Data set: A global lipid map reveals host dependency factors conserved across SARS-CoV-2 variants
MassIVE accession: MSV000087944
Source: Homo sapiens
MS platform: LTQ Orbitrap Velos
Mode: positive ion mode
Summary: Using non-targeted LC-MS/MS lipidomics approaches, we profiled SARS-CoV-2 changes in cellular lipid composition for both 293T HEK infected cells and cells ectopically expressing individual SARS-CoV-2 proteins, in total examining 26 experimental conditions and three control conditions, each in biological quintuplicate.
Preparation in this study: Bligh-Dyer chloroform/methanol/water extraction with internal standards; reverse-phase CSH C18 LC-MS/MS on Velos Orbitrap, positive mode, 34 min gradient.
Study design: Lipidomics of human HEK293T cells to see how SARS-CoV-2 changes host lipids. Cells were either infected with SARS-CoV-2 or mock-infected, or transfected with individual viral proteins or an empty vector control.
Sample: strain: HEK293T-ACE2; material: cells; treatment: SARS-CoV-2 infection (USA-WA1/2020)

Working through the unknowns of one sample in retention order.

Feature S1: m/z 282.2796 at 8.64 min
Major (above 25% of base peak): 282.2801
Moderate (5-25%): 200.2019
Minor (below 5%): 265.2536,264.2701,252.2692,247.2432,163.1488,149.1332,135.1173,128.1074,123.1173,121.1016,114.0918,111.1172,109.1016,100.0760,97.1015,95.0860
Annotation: Tentatively the lipid FA 18:1 amide (C18H35NO, [M+H]+). Estimated probability 0.51.
Peaks: 282.2801 precursor | 265.2536 C18H33O+ (loss of NH3) | 264.2701 C18H34N+ (loss of H2O) | 252.2692 C17H34N+ (loss of CH2O) | 247.2432 C18H31+ (loss of H2O + NH3) | 200.2019 C12H26NO+ (loss of C6H10) | 149.1332 C11H17+ (loss of C7H19NO) | 135.1173 C10H15+ (loss of C8H21NO) | 128.1074 C7H14NO+ (loss of C11H22) | 123.1173 C9H15+ (loss of C9H21NO) | 121.1016 C9H13+ (loss of C9H23NO) | 114.0918 C6H12NO+ (loss of C12H24) | 111.1172 C8H15+ (loss of C10H21NO) | 109.1016 C8H13+ (loss of C10H23NO) | 100.0760 C5H10NO+ (loss of C13H26) | 97.1015 C7H13+ (loss of C11H23NO) | 95.0860 C7H11+ (loss of C11H25NO)

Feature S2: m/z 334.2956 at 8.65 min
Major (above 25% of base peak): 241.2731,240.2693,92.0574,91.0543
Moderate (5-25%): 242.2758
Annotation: The ion is C18H40NO4+. Another ion of the same compound would help confirm this.

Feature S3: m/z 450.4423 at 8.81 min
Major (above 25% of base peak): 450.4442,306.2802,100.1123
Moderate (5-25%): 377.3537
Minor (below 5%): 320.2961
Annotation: C28H56N3O+; most likely C28H55N3O as [M+H]+. No structure assigned. Estimated probability 0.85.
Candidates for C28H55N3O [M+H]+, with the chance of each: CCCCCC=CCC=CCCCCCCCC(=O)NCCN(CC)CCN(CC)CC (in silico) (0.21) | none of these (0.79)
Peaks: 450.4442 precursor | 377.3537 C24H45N2O+ (loss of C4H11N) | 306.2802 C20H36NO+ (loss of C8H20N2) | 100.1123 C6H14N+

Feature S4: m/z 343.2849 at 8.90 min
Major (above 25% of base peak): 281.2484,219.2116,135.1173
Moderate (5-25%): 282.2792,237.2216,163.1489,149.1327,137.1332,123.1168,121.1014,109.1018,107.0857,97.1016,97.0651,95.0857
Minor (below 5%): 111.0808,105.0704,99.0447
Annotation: [M+H]+ of C20H38O4; a weak lead is 2-(2-hydroxyethoxy)ethyl (Z)-hexadec-9-enoate, CCCCCCC=CCCCCCCCC(=O)OCCOCCO or something close to it. Class: Fatty Acyls. Estimated probability 0.61.
Candidates for C20H38O4 [M+H]+, with the chance of each: 2-(2-hydroxyethoxy)ethyl (Z)-hexadec-9-enoate, CCCCCCC=CCCCCCCCC(=O)OCCOCCO (0.61) | none of these (0.39)
Peaks: 281.2484 C18H33O2+ (loss of C2H6O2) | 237.2216 C16H29O+ (loss of C4H10O3) | 163.1489 C12H19+ (loss of C8H20O4) | 149.1327 C11H17+ (loss of C9H22O4) | 137.1332 C10H17+ | 135.1173 C10H15+ | 123.1168 C9H15+ | 121.1014 C9H13+ | 109.1018 C8H13+ | 107.0857 C8H11+ | 105.0704 C8H9+ | 97.1016 C7H13+ | 97.0651 C6H9O+ | 95.0857 C7H11+

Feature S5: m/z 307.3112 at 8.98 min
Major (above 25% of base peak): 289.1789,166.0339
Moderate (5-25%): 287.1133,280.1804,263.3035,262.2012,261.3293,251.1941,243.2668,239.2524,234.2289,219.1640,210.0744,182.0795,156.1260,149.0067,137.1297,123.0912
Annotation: Ion formula probably C20H39N2+. Much of the strong signal is not assigned to this ion.

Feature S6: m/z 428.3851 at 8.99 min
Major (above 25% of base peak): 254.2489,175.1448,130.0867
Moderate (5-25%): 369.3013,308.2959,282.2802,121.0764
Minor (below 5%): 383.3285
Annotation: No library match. Formula candidates: C24H50N3O3+ (score 0.84, explains 90%). The first would be C24H49N3O3 as [M+H]+. If C24H50N3O3+: main product ions: 308.2959 C20H38NO+, 282.2802 C18H36NO+, 254.2489 C16H32NO+, 175.1448 C8H19N2O2+, 130.0867 C6H12NO2+, 121.0764 C7H9N2+.

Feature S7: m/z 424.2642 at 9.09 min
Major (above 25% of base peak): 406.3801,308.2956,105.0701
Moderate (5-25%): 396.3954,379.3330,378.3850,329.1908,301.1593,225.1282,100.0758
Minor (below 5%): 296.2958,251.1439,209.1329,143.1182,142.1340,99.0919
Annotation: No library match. No confident formula. Low-mass fragments fit 105.0701 C8H9+, 100.0758 C5H10NO+.

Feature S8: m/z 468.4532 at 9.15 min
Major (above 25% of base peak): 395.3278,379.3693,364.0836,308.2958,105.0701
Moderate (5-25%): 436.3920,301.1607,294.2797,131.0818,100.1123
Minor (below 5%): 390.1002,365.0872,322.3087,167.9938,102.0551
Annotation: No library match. No confident formula. Low-mass fragments fit 131.0818 C5H11N2O2+, 105.0701 C8H9+, 100.1123 C6H14N+.
